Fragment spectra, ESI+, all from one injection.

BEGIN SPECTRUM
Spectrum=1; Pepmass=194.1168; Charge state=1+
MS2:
    {107.0490, 25} <C7H7O+>
    {114.9709, 39}
    {135.0441, 436} <C8H7O2+>
    {141.9705, 15}
    {170.9724, 27}
    {171.0330, 15}
    {176.1183, 217}
    {177.1384, 21}
    {194.1174, 999} <precursor>
END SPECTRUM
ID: Tentative composition C11H16NO2+. Retention 71 s.

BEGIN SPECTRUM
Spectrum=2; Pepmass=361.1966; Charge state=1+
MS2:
    {86.0965, 239} <C5H12N+>
    {116.0707, 193} <C5H10NO2+>
    {164.1073, 339} <C10H14NO+>
    {182.1178, 465} <C10H16NO2+>
    {200.1283, 999} <C10H18NO3+>
    {218.1387, 222} <C10H20NO4+>
    {307.1646, 913} <C16H23N2O4+>
    {325.1754, 755} <C16H25N2O5+>
    {343.1898, 183}
    {361.1942, 187} <precursor>
END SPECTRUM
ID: Likely formula C16H28N2O7 ([M+H]+, ion C16H29N2O7+). Class: Carboxylic acids and derivatives. Retention 72 s.

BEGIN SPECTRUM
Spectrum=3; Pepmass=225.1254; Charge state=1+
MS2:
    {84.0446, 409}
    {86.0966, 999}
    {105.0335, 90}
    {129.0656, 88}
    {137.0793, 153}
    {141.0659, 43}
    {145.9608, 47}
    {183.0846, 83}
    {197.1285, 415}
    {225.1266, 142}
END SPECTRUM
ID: Small ions: 86.0966 C5H12N+, 84.0446 C4H6NO+. Often a marker: 86.0966 (leucine or isoleucine immonium), 84.0446 (glutamate or glutamine fragment); isomers are possible. Retention 73 s.

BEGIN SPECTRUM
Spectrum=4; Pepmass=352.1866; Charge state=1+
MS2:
    {86.0966, 276} <C5H12N+>
    {120.0812, 63} <C8H10N+>
    {136.0758, 999} <C8H10NO+>
    {143.1180, 555} <C7H15N2O+>
    {165.0546, 103} <C9H9O3+>
    {171.1130, 282} <C8H15N2O2+>
    {182.0813, 211} <C9H12NO3+>
    {189.1238, 55} <C8H17N2O3+>
    {249.1602, 670} <C14H21N2O2+>
    {277.1537, 61} <C15H21N2O3+>
END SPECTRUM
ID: Tentatively Tyr-Leu-Gly, CC(C)CC(NC(=O)C(N)Cc1ccc(O)cc1)C(=O)NCC(=O)O or a related isomer (C17H25N3O5, [M+H]+). Retention 75 s.
Candidates for C17H25N3O5 [M+H]+, with the chance of each: 40% Tyr-Leu-Gly, CC(C)CC(NC(=O)C(N)Cc1ccc(O)cc1)C(=O)NCC(=O)O; 11% Tyr-Ile-Gly, CCC(C)C(NC(=O)C(N)Cc1ccc(O)cc1)C(=O)NCC(=O)O; 49% other

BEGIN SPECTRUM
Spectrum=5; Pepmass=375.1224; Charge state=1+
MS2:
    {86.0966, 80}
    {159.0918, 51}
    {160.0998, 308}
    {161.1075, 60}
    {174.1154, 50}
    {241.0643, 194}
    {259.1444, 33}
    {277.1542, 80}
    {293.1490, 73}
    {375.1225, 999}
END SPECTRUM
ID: Tentative formulas, best first: C15H23N2O7S+ (91% of fragment height). If right, neutral C15H22N2O7S, [M+H]+. Under C15H23N2O7S+: fragments: 293.1490 C15H21N2O4+, 277.1542 C15H21N2O3+, 241.0643 C10H13N2O3S+, 161.1075 C10H13N2+, 159.0918 C10H11N2+, 86.0966 C5H12N+. Retention 76 s.

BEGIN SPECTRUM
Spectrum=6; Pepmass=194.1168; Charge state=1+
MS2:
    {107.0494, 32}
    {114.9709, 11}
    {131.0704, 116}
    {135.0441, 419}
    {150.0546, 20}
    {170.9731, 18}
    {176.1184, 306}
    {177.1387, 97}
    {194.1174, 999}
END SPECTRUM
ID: Tentative composition C11H16NO2+. Retention 77 s.

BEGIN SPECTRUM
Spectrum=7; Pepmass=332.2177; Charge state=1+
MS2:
    {86.0966, 999} <C5H12N+>
    {149.0599, 49} <C9H9O2+>
    {199.1806, 566} <C11H23N2O+>
    {201.1231, 45} <C9H17N2O3+>
    {219.1343, 63} <C9H19N2O4+>
    {227.1757, 219} <C12H23N2O2+>
    {314.2084, 27}
END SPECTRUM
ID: Likely formula C15H29N3O5 ([M+H]+, ion C15H30N3O5+). Class: Polypeptides. Retention 77 s.
Candidates for C15H29N3O5 [M+H]+, with the chance of each: 9% Ile-Ile-Ser, CCC(C)C(N)C(=O)NC(C(=O)NC(CO)C(=O)O)C(C)CC; 8% Ile-Leu-Ser, CCC(C)C(N)C(=O)NC(CC(C)C)C(=O)NC(CO)C(=O)O; 7% Leu-Ile-Ser, CCC(C)C(NC(=O)C(N)CC(C)C)C(=O)NC(CO)C(=O)O; 5% Leu-Leu-Ser, CC(C)CC(N)C(=O)NC(CC(C)C)C(=O)NC(CO)C(=O)O; 71% other

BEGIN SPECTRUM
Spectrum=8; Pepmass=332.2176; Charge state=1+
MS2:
    {86.0966, 999} <C5H12N+>
    {149.0603, 28}
    {199.1806, 562} <C11H23N2O+>
    {201.1239, 33}
    {219.1340, 62} <C9H19N2O4+>
    {227.1756, 206} <C12H23N2O2+>
    {314.2066, 35}
END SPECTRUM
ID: Likely formula C15H29N3O5 ([M+H]+, ion C15H30N3O5+). Retention 83 s.
Candidates for C15H29N3O5 [M+H]+, with the chance of each: 9% Ile-Ile-Ser, CCC(C)C(N)C(=O)NC(C(=O)NC(CO)C(=O)O)C(C)CC; 8% Ile-Leu-Ser, CCC(C)C(N)C(=O)NC(CC(C)C)C(=O)NC(CO)C(=O)O; 7% Leu-Ile-Ser, CCC(C)C(NC(=O)C(N)CC(C)C)C(=O)NC(CO)C(=O)O; 5% Leu-Leu-Ser, CC(C)CC(N)C(=O)NC(CC(C)C)C(=O)NC(CO)C(=O)O; 71% other

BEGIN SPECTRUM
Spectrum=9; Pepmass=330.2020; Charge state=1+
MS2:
    {86.0966, 123} <C5H12N+>
    {116.0707, 55} <C5H10NO2+>
    {153.1023, 65} <C8H13N2O+>
    {171.1129, 370} <C8H15N2O2+>
    {187.1445, 56} <C9H19N2O2+>
    {199.1078, 273} <C9H15N2O3+>
    {211.1082, 53} <C10H15N2O3+>
    {229.1548, 999} <C11H21N2O3+>
    {312.1552, 65}
    {330.2025, 372} <precursor>
END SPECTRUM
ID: Tentatively Thr-Pro-Ile, CCC(C)C(NC(=O)C1CCCN1C(=O)C(N)C(C)O)C(=O)O or a related isomer (C15H27N3O5, [M+H]+). Retention 84 s.
Candidates for C15H27N3O5 [M+H]+, with the chance of each: 42% Thr-Pro-Ile, CCC(C)C(NC(=O)C1CCCN1C(=O)C(N)C(C)O)C(=O)O; 17% Thr-Pro-Leu, CC(C)CC(NC(=O)C1CCCN1C(=O)C(N)C(C)O)C(=O)O; 41% other

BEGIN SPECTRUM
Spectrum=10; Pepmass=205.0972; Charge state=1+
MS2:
    {110.0714, 93}
    {114.0425, 58}
    {120.0809, 999} <C8H10N+>
    {131.0494, 90} <C9H7O+>
    {132.0807, 192} <C9H10N+>
    {148.0761, 54} <C9H10NO+>
    {160.0757, 62} <C10H10NO+>
    {177.1024, 211} <C10H13N2O+>
    {188.0704, 62} <C11H10NO2+>
    {205.0974, 255} <precursor>
END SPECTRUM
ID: Tentatively O=C1CNC(=O)C(Cc2ccccc2)N1 or a related isomer (C11H12N2O2, [M+H]+). Retention 86 s.
Candidates for C11H12N2O2 [M+H]+, with the chance of each: 57% O=C1CNC(=O)C(Cc2ccccc2)N1; 43% other

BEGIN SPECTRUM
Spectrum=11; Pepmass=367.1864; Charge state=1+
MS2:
    {86.0967, 70} <C5H12N+>
    {116.0707, 136} <C5H10NO2+>
    {120.0809, 65} <C8H10N+>
    {121.0842, 48}
    {136.0759, 73} <C8H10NO+>
    {137.0793, 63}
    {220.1525, 40}
    {229.1552, 119} <C11H21N2O3+>
    {233.1285, 140} <C13H17N2O2+>
    {367.1870, 999} <precursor>
END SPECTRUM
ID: Likely formula C18H26N2O6 ([M+H]+, ion C18H27N2O6+). Retention 90 s.

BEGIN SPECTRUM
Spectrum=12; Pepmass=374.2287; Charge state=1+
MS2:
    {86.0966, 999} <C5H12N+>
    {87.0999, 21}
    {148.0606, 94} <C5H10NO4+>
    {199.1806, 611} <C11H23N2O+>
    {200.1841, 21}
    {227.1757, 238} <C12H23N2O2+>
    {261.1446, 93} <C11H21N2O5+>
END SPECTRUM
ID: Tentatively Ile-Leu-Glu, CCC(C)C(N)C(=O)NC(CC(C)C)C(=O)NC(CCC(=O)O)C(=O)O or a related isomer (C17H31N3O6, [M+H]+). Retention 90 s.
Candidates for C17H31N3O6 [M+H]+, with the chance of each: 6% Ile-Ile-Glu, CCC(C)C(N)C(=O)NC(C(=O)NC(CCC(=O)O)C(=O)O)C(C)CC; 6% Leu-Leu-Glu, CC(C)CC(N)C(=O)NC(CC(C)C)C(=O)NC(CCC(=O)O)C(=O)O; 5% Ile-Leu-Glu, CCC(C)C(N)C(=O)NC(CC(C)C)C(=O)NC(CCC(=O)O)C(=O)O; 83% other

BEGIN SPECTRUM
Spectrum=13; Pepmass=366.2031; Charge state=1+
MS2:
    {86.0966, 371} <C5H12N+>
    {120.0808, 999} <C8H10N+>
    {136.0758, 987} <C8H10NO+>
    {219.1495, 535} <C13H19N2O+>
    {247.1440, 204} <C14H19N2O2+>
    {249.1234, 128} <C13H17N2O3+>
    {249.1598, 557} <C14H21N2O2+>
    {253.1185, 99} <C12H17N2O4+>
    {267.1335, 87} <C13H19N2O4+>
    {277.1549, 142} <C15H21N2O3+>
END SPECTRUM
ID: Tentatively Leu-Ala-Tyr, CC(C)CC(N)C(=O)NC(C)C(=O)NC(Cc1ccc(O)cc1)C(=O)O or a related isomer (C18H27N3O5, [M+H]+). Class: Polypeptides. Retention 92 s.

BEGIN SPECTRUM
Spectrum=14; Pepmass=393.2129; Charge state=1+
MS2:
    {86.0965, 599} <C5H12N+>
    {120.0808, 999} <C8H10N+>
    {133.0605, 136} <C4H9N2O3+>
    {197.1289, 294} <C10H17N2O2+>
    {219.1490, 188} <C13H19N2O+>
    {233.1653, 589} <C14H21N2O+>
    {247.1439, 93} <C14H19N2O2+>
    {261.1604, 206} <C15H21N2O2+>
    {309.1794, 115} <C16H25N2O4+>
    {393.2122, 214} <precursor>
END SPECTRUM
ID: Tentatively Leu-Phe-Asn, CC(C)CC(N)C(=O)NC(Cc1ccccc1)C(=O)NC(CC(N)=O)C(=O)O or a related isomer (C19H28N4O5, [M+H]+). Class: Polypeptides. Retention 93 s.
Candidates for C19H28N4O5 [M+H]+, with the chance of each: 7% Leu-Phe-Asn, CC(C)CC(N)C(=O)NC(Cc1ccccc1)C(=O)NC(CC(N)=O)C(=O)O; 4% Ile-Phe-Asn, CCC(C)C(N)C(=O)NC(Cc1ccccc1)C(=O)NC(CC(N)=O)C(=O)O; 89% other

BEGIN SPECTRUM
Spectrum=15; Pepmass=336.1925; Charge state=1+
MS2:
    {120.0808, 999} <C8H10N+>
    {140.1434, 50} <C9H18N+>
    {186.1490, 246} <C10H20NO2+>
    {219.1495, 501} <C13H19N2O+>
    {237.1235, 221} <C12H17N2O3+>
    {247.1441, 160} <C14H19N2O2+>
END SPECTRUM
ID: Tentatively Ala-Val-Phe, CC(N)C(=O)NC(C(=O)NC(Cc1ccccc1)C(=O)O)C(C)C or a related isomer (C17H25N3O4, [M+H]+). Retention 96 s.

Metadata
Sample origin: Amycolatopsis
MS platform: Q-Exactive
Preparation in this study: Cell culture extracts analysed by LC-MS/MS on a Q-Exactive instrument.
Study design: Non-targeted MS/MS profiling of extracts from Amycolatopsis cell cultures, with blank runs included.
Sample metadata: method: Q-Exactive LC-MS/MS; material: cell culture extract
Study: Amycolatopsis Extracts
Repository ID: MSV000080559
